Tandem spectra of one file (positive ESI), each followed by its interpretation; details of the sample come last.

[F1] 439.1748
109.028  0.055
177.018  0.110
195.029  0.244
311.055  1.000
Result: [M+H]+ of C25H26O7; a weak lead is millewanin G, C=C(C)C(O)Cc1c(O)c(CC=C(C)C)c2occ(-c3ccc(O)c(O)c3)c(=O)c2c1O or something close to it. Likely class: Isoflavonoids. Eluted at 376 s.
Ranked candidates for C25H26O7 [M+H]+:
- CC(C)=CCc1c(O)c(CC=C(C)CO)c2occ(-c3ccc(O)c(O)c3)c(=O)c2c1O (in silico) 6%
- millewanin G, C=C(C)C(O)Cc1c(O)c(CC=C(C)C)c2occ(-c3ccc(O)c(O)c3)c(=O)c2c1O 4%
- CC(C)=CCc1c(O)c(CC=C(C)CO)c(O)c2c(=O)c(-c3ccc(O)c(O)c3)coc12 (in silico) 3%
- something else 87%
Annotated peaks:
- 311.055 = C17H11O6+
- 195.029 = C9H7O5+
- 177.018 = C9H5O4+
- 109.028 = C6H5O2+

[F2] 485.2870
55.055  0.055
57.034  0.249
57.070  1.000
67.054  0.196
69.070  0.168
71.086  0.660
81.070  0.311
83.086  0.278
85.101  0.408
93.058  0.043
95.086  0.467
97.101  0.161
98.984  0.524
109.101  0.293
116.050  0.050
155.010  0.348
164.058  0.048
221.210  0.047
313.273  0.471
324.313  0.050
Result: A weak lead: LPG 16:0, C22H45O9P, [M+H]+. Eluted at 385 s.
Annotated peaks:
- 313.273 = C19H37O3+
- 155.010 = C3H8O5P+
- 109.101 = C8H13+
- 98.984 = H4O4P+
- 97.101 = C7H13+
- 95.086 = C7H11+
- 85.101 = C6H13+
- 83.086 = C6H11+
- 81.070 = C6H9+
- 71.086 = C5H11+
- 69.070 = C5H9+
- 67.054 = C5H7+
- 57.070 = C4H9+
- 57.034 = C3H5O+
- 55.055 = C4H7+

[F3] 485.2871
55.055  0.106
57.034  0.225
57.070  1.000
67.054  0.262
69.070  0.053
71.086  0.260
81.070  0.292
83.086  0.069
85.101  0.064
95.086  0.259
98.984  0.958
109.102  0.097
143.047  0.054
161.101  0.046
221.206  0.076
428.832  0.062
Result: A weak lead: LPG 16:0, C22H45O9P, [M+H]+. Eluted at 385 s.
Annotated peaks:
- 143.047 = C3H12O4P+
- 109.102 = C8H13+
- 98.984 = H4O4P+
- 95.086 = C7H11+
- 85.101 = C6H13+
- 83.086 = C6H11+
- 81.070 = C6H9+
- 71.086 = C5H11+
- 69.070 = C5H9+
- 67.054 = C5H7+
- 57.070 = C4H9+
- 57.034 = C3H5O+
- 55.055 = C4H7+

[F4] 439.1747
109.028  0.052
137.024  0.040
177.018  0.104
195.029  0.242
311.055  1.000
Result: [M+H]+ of C25H26O7; a weak lead is millewanin G, C=C(C)C(O)Cc1c(O)c(CC=C(C)C)c2occ(-c3ccc(O)c(O)c3)c(=O)c2c1O or something close to it. Likely class: Isoflavonoids. Eluted at 381 s.
Ranked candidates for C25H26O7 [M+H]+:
- CC(C)=CCc1c(O)c(CC=C(C)CO)c2occ(-c3ccc(O)c(O)c3)c(=O)c2c1O (in silico) 6%
- millewanin G, C=C(C)C(O)Cc1c(O)c(CC=C(C)C)c2occ(-c3ccc(O)c(O)c3)c(=O)c2c1O 4%
- CC(C)=CCc1c(O)c(CC=C(C)CO)c(O)c2c(=O)c(-c3ccc(O)c(O)c3)coc12 (in silico) 3%
- something else 87%
Annotated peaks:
- 311.055 = C17H11O6+
- 195.029 = C9H7O5+
- 177.018 = C9H5O4+
- 137.024 = C7H5O3+
- 109.028 = C6H5O2+

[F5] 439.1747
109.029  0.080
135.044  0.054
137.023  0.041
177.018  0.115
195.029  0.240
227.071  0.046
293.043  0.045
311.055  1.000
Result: [M+H]+ of C25H26O7; a weak lead is millewanin G, C=C(C)C(O)Cc1c(O)c(CC=C(C)C)c2occ(-c3ccc(O)c(O)c3)c(=O)c2c1O or something close to it. Likely class: Isoflavonoids. Eluted at 382 s.
Ranked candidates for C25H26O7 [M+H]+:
- CC(C)=CCc1c(O)c(CC=C(C)CO)c2occ(-c3ccc(O)c(O)c3)c(=O)c2c1O (in silico) 6%
- millewanin G, C=C(C)C(O)Cc1c(O)c(CC=C(C)C)c2occ(-c3ccc(O)c(O)c3)c(=O)c2c1O 4%
- CC(C)=CCc1c(O)c(CC=C(C)CO)c(O)c2c(=O)c(-c3ccc(O)c(O)c3)coc12 (in silico) 3%
- something else 87%
Annotated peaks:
- 311.055 = C17H11O6+
- 227.071 = C14H11O3+
- 195.029 = C9H7O5+
- 177.018 = C9H5O4+
- 137.023 = C7H5O3+
- 135.044 = C8H7O2+
- 109.029 = C6H5O2+

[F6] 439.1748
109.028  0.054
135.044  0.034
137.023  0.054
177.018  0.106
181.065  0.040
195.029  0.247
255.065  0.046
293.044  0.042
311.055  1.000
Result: [M+H]+ of C25H26O7; a weak lead is millewanin G, C=C(C)C(O)Cc1c(O)c(CC=C(C)C)c2occ(-c3ccc(O)c(O)c3)c(=O)c2c1O or something close to it. Likely class: Isoflavonoids. Eluted at 384 s.
Ranked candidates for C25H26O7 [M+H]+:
- CC(C)=CCc1c(O)c(CC=C(C)CO)c2occ(-c3ccc(O)c(O)c3)c(=O)c2c1O (in silico) 6%
- millewanin G, C=C(C)C(O)Cc1c(O)c(CC=C(C)C)c2occ(-c3ccc(O)c(O)c3)c(=O)c2c1O 4%
- CC(C)=CCc1c(O)c(CC=C(C)CO)c(O)c2c(=O)c(-c3ccc(O)c(O)c3)coc12 (in silico) 3%
- something else 87%
Annotated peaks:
- 311.055 = C17H11O6+
- 293.044 = C17H9O5+
- 255.065 = C15H11O4+
- 195.029 = C9H7O5+
- 177.018 = C9H5O4+
- 137.023 = C7H5O3+
- 109.028 = C6H5O2+

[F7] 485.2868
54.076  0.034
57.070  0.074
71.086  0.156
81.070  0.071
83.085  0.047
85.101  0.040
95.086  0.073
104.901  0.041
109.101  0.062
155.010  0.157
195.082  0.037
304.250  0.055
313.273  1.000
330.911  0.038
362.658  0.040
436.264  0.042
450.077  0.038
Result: A weak lead: LPG 16:0, C22H45O9P, [M+H]+. Eluted at 381 s.
Annotated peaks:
- 313.273 = C19H37O3+
- 155.010 = C3H8O5P+
- 109.101 = C8H13+
- 95.086 = C7H11+
- 83.085 = C6H11+
- 81.070 = C6H9+
- 71.086 = C5H11+
- 57.070 = C4H9+

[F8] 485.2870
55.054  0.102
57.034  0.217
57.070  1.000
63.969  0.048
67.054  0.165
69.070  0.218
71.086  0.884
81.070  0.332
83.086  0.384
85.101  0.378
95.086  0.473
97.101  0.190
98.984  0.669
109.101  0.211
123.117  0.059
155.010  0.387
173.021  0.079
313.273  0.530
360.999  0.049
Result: A weak lead: LPG 16:0, C22H45O9P, [M+H]+. Eluted at 384 s.
Annotated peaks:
- 313.273 = C19H37O3+
- 173.021 = C3H10O6P+
- 155.010 = C3H8O5P+
- 123.117 = C9H15+
- 109.101 = C8H13+
- 98.984 = H4O4P+
- 97.101 = C7H13+
- 95.086 = C7H11+
- 85.101 = C6H13+
- 83.086 = C6H11+
- 81.070 = C6H9+
- 71.086 = C5H11+
- 69.070 = C5H9+
- 67.054 = C5H7+
- 57.070 = C4H9+
- 57.034 = C3H5O+
- 55.054 = C4H7+

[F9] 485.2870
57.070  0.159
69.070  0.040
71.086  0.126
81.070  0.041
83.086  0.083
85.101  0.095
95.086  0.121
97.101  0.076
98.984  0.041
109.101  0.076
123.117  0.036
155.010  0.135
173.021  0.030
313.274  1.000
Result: A weak lead: LPG 16:0, C22H45O9P, [M+H]+. Eluted at 383 s.
Annotated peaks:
- 313.274 = C19H37O3+
- 155.010 = C3H8O5P+
- 109.101 = C8H13+
- 98.984 = H4O4P+
- 97.101 = C7H13+
- 95.086 = C7H11+
- 85.101 = C6H13+
- 83.086 = C6H11+
- 81.070 = C6H9+
- 71.086 = C5H11+
- 57.070 = C4H9+

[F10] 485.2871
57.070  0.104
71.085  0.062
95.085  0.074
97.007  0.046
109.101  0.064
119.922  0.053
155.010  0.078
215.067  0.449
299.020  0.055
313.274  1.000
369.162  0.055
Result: Likely the lipid LPG 16:0 (C22H45O9P, [M+H]+). Eluted at 370 s.
Annotated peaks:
- 313.274 = C19H37O3+
- 215.067 = C6H16O6P+
- 155.010 = C3H8O5P+
- 109.101 = C8H13+
- 95.085 = C7H11+
- 71.085 = C5H11+
- 57.070 = C4H9+

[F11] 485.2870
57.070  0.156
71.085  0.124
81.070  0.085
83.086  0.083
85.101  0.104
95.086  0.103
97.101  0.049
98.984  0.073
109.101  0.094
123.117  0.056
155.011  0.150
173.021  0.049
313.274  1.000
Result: A weak lead: LPG 16:0, C22H45O9P, [M+H]+. Eluted at 384 s.
Annotated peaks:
- 313.274 = C19H37O3+
- 173.021 = C3H10O6P+
- 155.011 = C3H8O5P+
- 123.117 = C9H15+
- 109.101 = C8H13+
- 98.984 = H4O4P+
- 97.101 = C7H13+
- 95.086 = C7H11+
- 85.101 = C6H13+
- 83.086 = C6H11+
- 81.070 = C6H9+
- 71.085 = C5H11+
- 57.070 = C4H9+

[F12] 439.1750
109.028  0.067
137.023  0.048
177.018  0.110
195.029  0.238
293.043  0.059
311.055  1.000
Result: [M+H]+ of C25H26O7; a weak lead is millewanin G, C=C(C)C(O)Cc1c(O)c(CC=C(C)C)c2occ(-c3ccc(O)c(O)c3)c(=O)c2c1O or something close to it. Likely class: Isoflavonoids. Eluted at 373 s.
Ranked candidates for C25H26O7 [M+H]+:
- CC(C)=CCc1c(O)c(CC=C(C)CO)c2occ(-c3ccc(O)c(O)c3)c(=O)c2c1O (in silico) 6%
- millewanin G, C=C(C)C(O)Cc1c(O)c(CC=C(C)C)c2occ(-c3ccc(O)c(O)c3)c(=O)c2c1O 4%
- CC(C)=CCc1c(O)c(CC=C(C)CO)c(O)c2c(=O)c(-c3ccc(O)c(O)c3)coc12 (in silico) 3%
- something else 87%
Annotated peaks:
- 311.055 = C17H11O6+
- 195.029 = C9H7O5+
- 177.018 = C9H5O4+
- 137.023 = C7H5O3+
- 109.028 = C6H5O2+

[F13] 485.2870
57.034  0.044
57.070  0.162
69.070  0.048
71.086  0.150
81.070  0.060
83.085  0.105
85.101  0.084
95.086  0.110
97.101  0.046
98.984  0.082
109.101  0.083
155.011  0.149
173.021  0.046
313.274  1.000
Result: A weak lead: LPG 16:0, C22H45O9P, [M+H]+. Eluted at 385 s.
Annotated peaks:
- 313.274 = C19H37O3+
- 173.021 = C3H10O6P+
- 155.011 = C3H8O5P+
- 109.101 = C8H13+
- 98.984 = H4O4P+
- 97.101 = C7H13+
- 95.086 = C7H11+
- 85.101 = C6H13+
- 83.085 = C6H11+
- 81.070 = C6H9+
- 71.086 = C5H11+
- 69.070 = C5H9+
- 57.070 = C4H9+
- 57.034 = C3H5O+

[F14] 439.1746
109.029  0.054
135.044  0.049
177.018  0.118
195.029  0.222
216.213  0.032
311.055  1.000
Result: [M+H]+ of C25H26O7; a weak lead is millewanin G, C=C(C)C(O)Cc1c(O)c(CC=C(C)C)c2occ(-c3ccc(O)c(O)c3)c(=O)c2c1O or something close to it. Likely class: Isoflavonoids. Eluted at 378 s.
Ranked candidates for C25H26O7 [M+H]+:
- CC(C)=CCc1c(O)c(CC=C(C)CO)c2occ(-c3ccc(O)c(O)c3)c(=O)c2c1O (in silico) 6%
- millewanin G, C=C(C)C(O)Cc1c(O)c(CC=C(C)C)c2occ(-c3ccc(O)c(O)c3)c(=O)c2c1O 4%
- CC(C)=CCc1c(O)c(CC=C(C)CO)c(O)c2c(=O)c(-c3ccc(O)c(O)c3)coc12 (in silico) 3%
- something else 87%
Annotated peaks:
- 311.055 = C17H11O6+
- 195.029 = C9H7O5+
- 177.018 = C9H5O4+
- 135.044 = C8H7O2+
- 109.029 = C6H5O2+

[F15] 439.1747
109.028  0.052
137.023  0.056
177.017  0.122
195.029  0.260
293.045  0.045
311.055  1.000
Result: [M+H]+ of C25H26O7; a weak lead is millewanin G, C=C(C)C(O)Cc1c(O)c(CC=C(C)C)c2occ(-c3ccc(O)c(O)c3)c(=O)c2c1O or something close to it. Likely class: Isoflavonoids. Eluted at 372 s.
Ranked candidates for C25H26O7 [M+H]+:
- CC(C)=CCc1c(O)c(CC=C(C)CO)c2occ(-c3ccc(O)c(O)c3)c(=O)c2c1O (in silico) 6%
- millewanin G, C=C(C)C(O)Cc1c(O)c(CC=C(C)C)c2occ(-c3ccc(O)c(O)c3)c(=O)c2c1O 4%
- CC(C)=CCc1c(O)c(CC=C(C)CO)c(O)c2c(=O)c(-c3ccc(O)c(O)c3)coc12 (in silico) 3%
- something else 87%
Annotated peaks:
- 311.055 = C17H11O6+
- 293.045 = C17H9O5+
- 195.029 = C9H7O5+
- 177.017 = C9H5O4+
- 137.023 = C7H5O3+
- 109.028 = C6H5O2+

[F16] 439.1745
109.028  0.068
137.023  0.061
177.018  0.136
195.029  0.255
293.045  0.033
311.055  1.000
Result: [M+H]+ of C25H26O7; a weak lead is millewanin G, C=C(C)C(O)Cc1c(O)c(CC=C(C)C)c2occ(-c3ccc(O)c(O)c3)c(=O)c2c1O or something close to it. Likely class: Isoflavonoids. Eluted at 375 s.
Ranked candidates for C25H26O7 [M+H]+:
- CC(C)=CCc1c(O)c(CC=C(C)CO)c2occ(-c3ccc(O)c(O)c3)c(=O)c2c1O (in silico) 6%
- millewanin G, C=C(C)C(O)Cc1c(O)c(CC=C(C)C)c2occ(-c3ccc(O)c(O)c3)c(=O)c2c1O 4%
- CC(C)=CCc1c(O)c(CC=C(C)CO)c(O)c2c(=O)c(-c3ccc(O)c(O)c3)coc12 (in silico) 3%
- something else 87%
Annotated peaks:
- 311.055 = C17H11O6+
- 195.029 = C9H7O5+
- 177.018 = C9H5O4+
- 137.023 = C7H5O3+
- 109.028 = C6H5O2+

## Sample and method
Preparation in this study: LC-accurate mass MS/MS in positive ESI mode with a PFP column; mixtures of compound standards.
Method: positive ESI, PFP column
Run type: standard
Material: mixture of reference compounds (metabolites and exposome chemicals)
Dataset: 2022 CASMI Contest - Raw Data
Repository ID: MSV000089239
